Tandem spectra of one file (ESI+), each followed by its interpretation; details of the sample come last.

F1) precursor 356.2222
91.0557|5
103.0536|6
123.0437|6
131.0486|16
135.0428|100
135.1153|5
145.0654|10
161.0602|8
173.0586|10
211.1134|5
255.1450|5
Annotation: Small ions: 123.0437 C7H7O2+, 103.0536 C8H7+. Eluted at 450 s.

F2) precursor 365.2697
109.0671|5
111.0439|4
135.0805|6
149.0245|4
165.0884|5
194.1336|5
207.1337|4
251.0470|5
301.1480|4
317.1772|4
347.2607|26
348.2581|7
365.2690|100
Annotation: Tentative composition C22H37O4+. This spectrum alone may not be enough to confirm it. Eluted at 495 s.

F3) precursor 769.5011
119.0901|6
120.9646|8
123.0394|13
164.0069|9
184.0727|15 [C9H12O4+•]
195.0054|14
313.2718|23
314.2755|13
337.2719|24 [C19H38NaO3+]
339.2903|16 [C21H39O3+]
341.3055|8 [C21H41O3+]
380.2067|8
415.2258|18
433.2338|47
434.2364|11
439.2219|10 [C21H37NaO6P+]
457.2323|85 [C21H39NaO7P+]
458.2414|11
459.2442|7
461.2475|6
531.2755|6
599.5067|14
603.5491|6
627.5349|8
629.5533|21
630.5525|7
751.4908|8 [C40H73NaO9P+ (H2O lost)]
769.4990|100 [C40H75NaO10P+ precursor]
Annotation: Tentative composition C40H75NaO10P+. Eluted at 578 s.

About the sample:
Source given for the study: food metagenome
MS platform: maXis
Study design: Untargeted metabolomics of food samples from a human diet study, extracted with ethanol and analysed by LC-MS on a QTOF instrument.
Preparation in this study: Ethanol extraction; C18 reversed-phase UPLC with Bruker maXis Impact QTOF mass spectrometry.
Method: C18 RP-UPLC, Bruker maXis Impact QTOF
Extract: ethanol
Material: food
Dataset: ONR - Human Diet - QTOF
MassIVE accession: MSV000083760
